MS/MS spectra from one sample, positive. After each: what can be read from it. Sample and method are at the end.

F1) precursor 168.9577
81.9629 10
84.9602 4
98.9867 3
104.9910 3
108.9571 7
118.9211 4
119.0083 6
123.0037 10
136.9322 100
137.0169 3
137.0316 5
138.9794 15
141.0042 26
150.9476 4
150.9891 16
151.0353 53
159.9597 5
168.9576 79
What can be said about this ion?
Reads as inorganic or metal-containing ion. This scan alone may not settle the call. (p = 0.78). RT 19.0 min.

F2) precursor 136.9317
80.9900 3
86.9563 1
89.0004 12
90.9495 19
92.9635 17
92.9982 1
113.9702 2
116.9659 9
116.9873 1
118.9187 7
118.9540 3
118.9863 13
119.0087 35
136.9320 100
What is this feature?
Reads as inorganic or metal-containing ion. (p = 0.80). RT 18.9 min.

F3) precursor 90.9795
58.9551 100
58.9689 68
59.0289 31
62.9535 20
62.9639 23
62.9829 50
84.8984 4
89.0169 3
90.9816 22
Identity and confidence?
Reads as inorganic or metal-containing ion. (p = 0.80). RT 18.7 min.

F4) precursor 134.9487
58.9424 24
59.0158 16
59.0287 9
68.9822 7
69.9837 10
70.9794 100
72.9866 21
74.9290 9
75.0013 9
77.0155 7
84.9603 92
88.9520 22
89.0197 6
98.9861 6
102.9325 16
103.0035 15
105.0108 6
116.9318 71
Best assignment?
Reads as inorganic or metal-containing ion. (p = 0.80). RT 18.6 min.

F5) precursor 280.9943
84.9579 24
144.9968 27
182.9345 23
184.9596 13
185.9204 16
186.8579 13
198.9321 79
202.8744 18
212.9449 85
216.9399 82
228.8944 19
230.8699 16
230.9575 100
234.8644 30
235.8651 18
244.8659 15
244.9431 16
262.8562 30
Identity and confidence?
Reads as inorganic or metal-containing ion. (p = 0.65). RT 18.8 min.

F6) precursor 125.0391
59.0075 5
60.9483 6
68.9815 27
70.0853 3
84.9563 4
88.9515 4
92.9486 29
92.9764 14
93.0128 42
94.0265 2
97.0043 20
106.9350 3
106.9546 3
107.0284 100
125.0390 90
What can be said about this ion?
Probably not a sample metabolite as such: aluminium adduct ion, AlC2H10O4+. (p = 0.79). RT 18.9 min.

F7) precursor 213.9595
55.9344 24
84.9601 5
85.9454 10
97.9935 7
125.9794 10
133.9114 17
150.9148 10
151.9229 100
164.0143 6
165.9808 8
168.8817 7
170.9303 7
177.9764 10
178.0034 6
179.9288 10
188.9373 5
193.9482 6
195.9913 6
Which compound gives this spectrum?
Reads as inorganic or metal-containing ion. (p = 0.80). RT 18.6 min.

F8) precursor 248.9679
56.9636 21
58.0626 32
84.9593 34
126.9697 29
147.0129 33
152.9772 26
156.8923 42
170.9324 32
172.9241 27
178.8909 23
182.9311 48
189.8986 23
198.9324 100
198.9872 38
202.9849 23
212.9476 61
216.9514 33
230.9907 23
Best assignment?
Reads as inorganic or metal-containing ion. (p = 0.65). RT 18.7 min.

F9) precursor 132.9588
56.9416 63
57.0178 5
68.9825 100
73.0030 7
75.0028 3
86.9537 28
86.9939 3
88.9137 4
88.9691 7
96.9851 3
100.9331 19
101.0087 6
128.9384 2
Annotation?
Reads as inorganic or metal-containing ion. (p = 0.80). RT 19.0 min.

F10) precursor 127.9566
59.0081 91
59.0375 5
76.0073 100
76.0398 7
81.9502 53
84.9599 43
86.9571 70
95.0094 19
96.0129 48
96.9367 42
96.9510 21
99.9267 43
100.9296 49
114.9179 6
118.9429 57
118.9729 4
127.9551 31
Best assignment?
Reads as inorganic or metal-containing ion. (p = 0.65). RT 18.8 min.

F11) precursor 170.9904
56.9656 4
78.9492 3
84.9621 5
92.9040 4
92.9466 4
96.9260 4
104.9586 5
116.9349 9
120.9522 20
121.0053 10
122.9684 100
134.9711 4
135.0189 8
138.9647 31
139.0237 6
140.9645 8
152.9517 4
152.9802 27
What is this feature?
Reads as inorganic or metal-containing ion. (p = 0.80). RT 18.9 min.

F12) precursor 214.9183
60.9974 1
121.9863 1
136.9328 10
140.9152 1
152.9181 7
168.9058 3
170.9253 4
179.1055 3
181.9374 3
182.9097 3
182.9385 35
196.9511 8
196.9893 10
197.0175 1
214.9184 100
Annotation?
Reads as inorganic or metal-containing ion. (p = 0.80). RT 18.9 min.

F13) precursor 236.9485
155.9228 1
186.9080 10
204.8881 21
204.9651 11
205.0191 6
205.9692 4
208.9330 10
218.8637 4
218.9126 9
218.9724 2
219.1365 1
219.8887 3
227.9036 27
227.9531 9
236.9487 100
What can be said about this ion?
Reads as inorganic or metal-containing ion. (p = 0.65). RT 18.8 min.

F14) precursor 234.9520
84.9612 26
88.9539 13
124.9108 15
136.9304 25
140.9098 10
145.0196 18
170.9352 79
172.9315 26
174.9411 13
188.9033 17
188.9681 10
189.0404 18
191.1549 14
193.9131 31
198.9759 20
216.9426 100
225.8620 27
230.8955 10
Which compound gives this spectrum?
Reads as inorganic or metal-containing ion. (p = 0.65). RT 18.8 min.

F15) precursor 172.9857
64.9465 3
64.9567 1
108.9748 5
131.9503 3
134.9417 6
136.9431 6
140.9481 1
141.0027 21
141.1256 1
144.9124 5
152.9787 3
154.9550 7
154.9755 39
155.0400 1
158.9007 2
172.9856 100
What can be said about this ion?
Reads as inorganic or metal-containing ion. (p = 0.65). RT 18.9 min.

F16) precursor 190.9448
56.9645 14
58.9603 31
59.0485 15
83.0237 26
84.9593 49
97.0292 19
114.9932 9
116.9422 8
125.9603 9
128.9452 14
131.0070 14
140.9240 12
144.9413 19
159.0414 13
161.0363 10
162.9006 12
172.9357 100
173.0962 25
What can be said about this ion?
Unassigned. RT 18.7 min.

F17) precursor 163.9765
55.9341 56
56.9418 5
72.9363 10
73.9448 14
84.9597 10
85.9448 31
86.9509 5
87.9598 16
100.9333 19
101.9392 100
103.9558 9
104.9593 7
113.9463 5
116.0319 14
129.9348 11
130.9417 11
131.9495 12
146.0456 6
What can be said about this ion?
Reads as inorganic or metal-containing ion. (p = 0.80). RT 18.8 min.

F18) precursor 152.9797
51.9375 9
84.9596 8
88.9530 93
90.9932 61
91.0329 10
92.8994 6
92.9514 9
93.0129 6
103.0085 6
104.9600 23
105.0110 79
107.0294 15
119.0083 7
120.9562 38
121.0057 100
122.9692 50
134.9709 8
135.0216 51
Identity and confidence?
Reads as inorganic or metal-containing ion. This scan alone may not settle the call. (p = 0.78). RT 18.6 min.

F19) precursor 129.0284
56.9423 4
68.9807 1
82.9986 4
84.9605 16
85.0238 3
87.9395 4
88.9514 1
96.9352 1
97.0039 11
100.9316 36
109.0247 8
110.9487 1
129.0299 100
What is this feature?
Reads as inorganic or metal-containing ion. (p = 0.80). RT 18.9 min.

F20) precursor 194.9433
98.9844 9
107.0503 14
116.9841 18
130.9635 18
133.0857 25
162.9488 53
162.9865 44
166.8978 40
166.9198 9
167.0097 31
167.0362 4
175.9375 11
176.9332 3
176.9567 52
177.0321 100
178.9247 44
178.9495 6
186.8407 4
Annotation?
Reads as inorganic or metal-containing ion. (p = 0.65). RT 18.9 min.

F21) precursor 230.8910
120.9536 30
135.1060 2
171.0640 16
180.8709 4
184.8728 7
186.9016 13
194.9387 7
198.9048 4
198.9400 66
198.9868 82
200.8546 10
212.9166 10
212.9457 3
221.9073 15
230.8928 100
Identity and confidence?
Reads as inorganic or metal-containing ion. (p = 0.65). RT 18.9 min.

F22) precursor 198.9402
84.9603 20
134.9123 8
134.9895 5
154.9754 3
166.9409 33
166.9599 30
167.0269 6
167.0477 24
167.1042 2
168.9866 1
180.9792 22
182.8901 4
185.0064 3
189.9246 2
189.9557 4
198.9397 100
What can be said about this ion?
Reads as inorganic or metal-containing ion. (p = 0.65). RT 18.5 min.

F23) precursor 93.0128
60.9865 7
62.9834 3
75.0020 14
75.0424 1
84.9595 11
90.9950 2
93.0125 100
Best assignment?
Losses from the precursor: H2O to 75.0020, CH4O to 60.9865. RT 18.7 min.

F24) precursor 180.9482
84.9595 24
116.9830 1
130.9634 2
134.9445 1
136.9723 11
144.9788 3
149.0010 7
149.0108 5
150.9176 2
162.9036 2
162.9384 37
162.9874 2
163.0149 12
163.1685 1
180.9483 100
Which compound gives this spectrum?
Reads as inorganic or metal-containing ion. (p = 0.80). RT 18.9 min.

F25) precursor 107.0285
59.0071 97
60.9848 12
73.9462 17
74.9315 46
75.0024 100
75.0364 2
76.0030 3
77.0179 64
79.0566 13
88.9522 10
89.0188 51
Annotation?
Losses from the precursor: H2O to 89.0188, CH2O to 77.0179, CH4O to 75.0024. RT 18.6 min.

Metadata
Organism or sample type: Mus musculus
Acquired on: 6545 Q-TOF LC/MS
Health: ARDS
Treatment: ARDS, engineered EVs (IL4)
Material: bronchoalveolar lavage fluid
Latitude and longitude as deposited: 40.00 N, 83.02 W
Extract: chloroform-methanol-water (1:3:1)
Data set: Untargeted metabolomics of mice BALF (treatment of ARDS with EVs) (POS mode 1E4 1E3)
MassIVE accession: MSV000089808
